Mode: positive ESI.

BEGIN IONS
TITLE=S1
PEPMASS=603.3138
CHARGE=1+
84.081 150 C5H10N+
86.097 168 C5H12N+
136.076 145 C8H10NO+
147.077 502 C5H11N2O3+
169.134 137 C9H17N2O+
183.150 303 C10H19N2O+
197.128 150 C10H17N2O2+
244.129 999 C10H18N3O4+
357.214 216 C16H29N4O5+
603.315 353 C29H43N6O8+ (precursor)
END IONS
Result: Likely CC(C)C(N)C(=O)N1CCCC1C(=O)NC(Cc1ccc(O)cc1)C(=O)N1CCCC1C(=O)NC(CCC(N)=O)C(=O)O or a close isomer (C29H42N6O8, [M+H]+). Likely class: Polypeptides. (p = 0.74). Observed at 1.8 min.
Candidates for C29H42N6O8 [M+H]+, with the chance of each: CC(C)C(N)C(=O)N1CCCC1C(=O)NC(Cc1ccc(O)cc1)C(=O)N1CCCC1C(=O)NC(CCC(N)=O)C(=O)O, p=74%; none of these, p=26%

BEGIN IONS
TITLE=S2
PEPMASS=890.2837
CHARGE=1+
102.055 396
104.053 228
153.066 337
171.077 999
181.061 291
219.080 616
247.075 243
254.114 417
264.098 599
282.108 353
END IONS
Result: By mass alone: 171.077 C7H11N2O3+, 153.066 C7H9N2O2+, 102.055 C4H8NO2+. Observed at 1.8 min.

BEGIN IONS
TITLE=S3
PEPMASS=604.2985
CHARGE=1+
116.071 500 C5H10NO2+
136.076 924 C8H10NO+
169.134 999 C9H17N2O+
197.129 699 C10H17N2O2+
227.103 870 C10H15N2O4+
233.129 784 C13H17N2O2+
261.124 764 C14H17N2O3+
326.171 595 C15H24N3O5+
489.235 800 C24H33N4O7+
604.299 718 C29H42N5O9+ (precursor)
END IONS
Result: Likely beta-casochemotide-1, CC(C)C(NC(=O)C1CCCN1C(=O)C(N)Cc1ccc(O)cc1)C(=O)NC(CCC(=O)O)C(=O)N1CCCC1C(=O)O or a close isomer (C29H41N5O9, [M+H]+). (p = 0.79). Observed at 1.9 min.
Candidates for C29H41N5O9 [M+H]+, with the chance of each: beta-casochemotide-1, CC(C)C(NC(=O)C1CCCN1C(=O)C(N)Cc1ccc(O)cc1)C(=O)NC(CCC(=O)O)C(=O)N1CCCC1C(=O)O, p=79%; none of these, p=21%

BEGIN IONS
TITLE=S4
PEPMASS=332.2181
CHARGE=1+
84.081 157 C5H10N+
86.097 999 C5H12N+
129.102 99 C6H13N2O+
142.123 230 C8H16NO+
169.134 115 C9H17N2O+
173.129 141 C8H17N2O2+
187.144 459 C9H19N2O2+
201.124 128 C9H17N2O3+
215.140 391 C10H19N2O3+
219.134 478 C9H19N2O4+
END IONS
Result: Tentatively Ile-Thr-Val, CCC(C)C(N)C(=O)NC(C(=O)NC(C(=O)O)C(C)C)C(C)O or a related isomer (C15H29N3O5, [M+H]+). (p = 0.52). Observed at 1.9 min.
Candidates for C15H29N3O5 [M+H]+, with the chance of each: Ile-Thr-Val, CCC(C)C(N)C(=O)NC(C(=O)NC(C(=O)O)C(C)C)C(C)O, p=41%; Leu-Thr-Val, CC(C)CC(N)C(=O)NC(C(=O)NC(C(=O)O)C(C)C)C(C)O, p=7%; none of these, p=52%

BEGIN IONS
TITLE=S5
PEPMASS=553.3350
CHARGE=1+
86.097 43 C5H12N+
130.050 66 C5H8NO3+
147.077 306 C5H11N2O3+
183.149 148 C10H19N2O+
211.144 191 C11H19N2O2+
227.103 73 C10H15N2O4+
244.129 999 C10H18N3O4+
343.198 43 C15H27N4O5+
553.336 177 C26H45N6O7+ (precursor)
END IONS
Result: Tentatively CC(C)CC(N)C(=O)N1CCCC1C(=O)NC(C(=O)N1CCCC1C(=O)NC(CCC(N)=O)C(=O)O)C(C)C or a related isomer (C26H44N6O7, [M+H]+). (p = 0.51). Observed at 1.9 min.
Candidates for C26H44N6O7 [M+H]+, with the chance of each: CC(C)CC(N)C(=O)N1CCCC1C(=O)NC(C(=O)N1CCCC1C(=O)NC(CCC(N)=O)C(=O)O)C(C)C, p=26%; CCC(C)C(N)C(=O)N1CCCC1C(=O)NC(C(=O)N1CCCC1C(=O)NC(CCC(N)=O)C(=O)O)C(C)C (in silico), p=4%; none of these, p=70%

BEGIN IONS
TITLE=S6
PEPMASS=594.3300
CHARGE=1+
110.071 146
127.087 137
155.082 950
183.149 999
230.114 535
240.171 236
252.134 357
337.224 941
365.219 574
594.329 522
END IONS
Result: By mass alone: 155.082 C7H11N2O2+, 127.087 C6H11N2O+, 110.071 C5H8N3+. Tentative formulas, best first: C32H44N5O6+, score 0.25. Observed at 1.9 min.

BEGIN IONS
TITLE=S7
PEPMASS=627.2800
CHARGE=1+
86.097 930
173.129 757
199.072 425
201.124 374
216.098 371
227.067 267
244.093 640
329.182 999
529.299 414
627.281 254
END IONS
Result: By mass alone: 173.129 C8H17N2O2+, 86.097 C5H12N+. Observed at 1.9 min.

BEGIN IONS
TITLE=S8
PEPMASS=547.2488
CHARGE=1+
86.097 270 C5H12N+
104.053 209
217.137 126
218.141 104 C11H16N5+
322.138 147 C13H21N3NaO5+
341.137 191 C18H22NaO5+
419.191 256
502.228 226 C22H33N5NaO7+ loss of CH3NO
530.223 108 C23H33N5NaO8+ loss of NH3
547.249 999 C23H36N6NaO8+ (precursor)
END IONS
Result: Likely formula C23H36N6O8 ([M+Na]+, ion C23H36N6NaO8+). (p = 0.81). Observed at 1.9 min.

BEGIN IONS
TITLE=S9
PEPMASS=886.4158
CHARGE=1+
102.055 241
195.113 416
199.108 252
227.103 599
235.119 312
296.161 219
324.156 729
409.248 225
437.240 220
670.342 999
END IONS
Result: By mass alone: 102.055 C4H8NO2+. Observed at 1.9 min.

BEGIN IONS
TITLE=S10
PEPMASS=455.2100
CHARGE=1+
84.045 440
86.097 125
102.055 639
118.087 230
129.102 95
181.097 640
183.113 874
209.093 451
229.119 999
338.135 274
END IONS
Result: By mass alone: 129.102 C6H13N2O+, 118.087 C5H12NO2+, 102.055 C4H8NO2+, 86.097 C5H12N+, 84.045 C4H6NO+. Tentative formulas, best first: C15H31N6O10+, score 0.49. Observed at 2.0 min.

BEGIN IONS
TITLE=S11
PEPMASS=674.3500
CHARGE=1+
120.081 260 C8H10N+
147.077 253 C5H11N2O3+
217.134 248 C13H17N2O+
226.119 193 C10H16N3O3+
233.129 133 C13H17N2O2+
244.129 999 C10H18N3O4+
245.129 117 C14H17N2O2+
504.246 127 C24H34N5O7+
527.283 160 C23H39N6O8+
674.351 446 C32H48N7O9+ (precursor)
END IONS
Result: Tentatively CC(N)C(=O)NC(C(=O)N1CCCC1C(=O)NC(Cc1ccc(O)cc1)C(=O)N1CCCC1C(=O)NC(CCC(N)=O)C(=O)O)C(C)C or a related isomer (C32H47N7O9, [M+H]+). (p = 0.50). Observed at 2.0 min.

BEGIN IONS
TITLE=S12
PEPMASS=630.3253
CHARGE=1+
84.081 180 C5H10N+
86.097 151 C5H12N+
129.102 256 C6H13N2O+
147.077 349 C5H11N2O3+
155.082 194 C7H11N2O2+
227.103 92 C10H15N2O4+
244.130 999 C10H18N3O4+
416.223 122
417.225 237
630.330 323 C30H44N7O8+ (precursor)
END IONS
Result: Likely formula C30H43N7O8 ([M+H]+, ion C30H44N7O8+). (p = 0.89). Observed at 2.0 min.
Candidates for C30H43N7O8 [M+H]+, with the chance of each: NCCCCC(NC(=O)C1CCC(=O)N1)C(=O)NC(Cc1ccccc1)C(=O)N1CCCC1C(=O)NC(CCC(N)=O)C(=O)O (in silico), p=12%; none of these, p=88%

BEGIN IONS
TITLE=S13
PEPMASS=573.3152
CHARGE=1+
112.087 152 C5H10N3+
127.087 62 C6H11N2O+
155.082 131 C7H11N2O2+
157.109 86 C6H13N4O+
169.109 270 C7H13N4O+
197.103 161 C8H13N4O2+
217.134 71 C13H17N2O+
476.262 89 C22H34N7O5+ loss of C5H7NO
556.288 95 C27H38N7O6+ loss of NH3
573.316 999 C27H41N8O6+ (precursor)
END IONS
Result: Tentatively NC(N)=NCCCC(N)C(=O)NCC(=O)N1CCCC1C(=O)NC(Cc1ccccc1)C(=O)N1CCCC1C(=O)O or a related isomer (C27H40N8O6, [M+H]+). (p = 0.52). Observed at 2.0 min.
Candidates for C27H40N8O6 [M+H]+, with the chance of each: NC(N)=NCCCC(N)C(=O)NCC(=O)N1CCCC1C(=O)NC(Cc1ccccc1)C(=O)N1CCCC1C(=O)O, p=14%; none of these, p=86%

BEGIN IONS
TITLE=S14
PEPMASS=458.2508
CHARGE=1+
112.087 165 C5H10N3+
155.082 89 C7H11N2O2+
157.109 131 C6H13N4O+
169.109 274 C7H13N4O+
197.104 213 C8H13N4O2+
217.134 57 C13H17N2O+
311.182 71 C13H23N6O3+
413.230 130 C21H29N6O3+ loss of CH3NO
430.257 999 C21H32N7O3+ loss of CO
458.252 712 C22H32N7O4+ (precursor)
END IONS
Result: Likely formula C22H31N7O4 ([M+H]+, ion C22H32N7O4+). (p = 0.79). Observed at 2.0 min.

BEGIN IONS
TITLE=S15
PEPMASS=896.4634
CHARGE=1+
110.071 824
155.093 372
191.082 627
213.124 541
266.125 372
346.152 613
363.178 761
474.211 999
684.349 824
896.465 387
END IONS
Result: By mass alone: 155.093 C6H11N4O+, 110.071 C5H8N3+. Observed at 2.0 min.

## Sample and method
Organism or sample type: Bacillus subtilis
Acquired on: Q Exactive
Study design: Bacillus subtilis ALBA01 was compared before (pre-ST) and after (post-ST) coculture with the soil fungus Setophoma terrestris, along with a B. subtilis 3610 wild type and a surfactin (srfAA) knockout. Cells and cell-free supernatants were profiled by LC-MS/MS to find metabolite differences, notably lipopeptides.
Run details: medium: LB
Data set: Bacilus subtilis fungus interaction II
Tags: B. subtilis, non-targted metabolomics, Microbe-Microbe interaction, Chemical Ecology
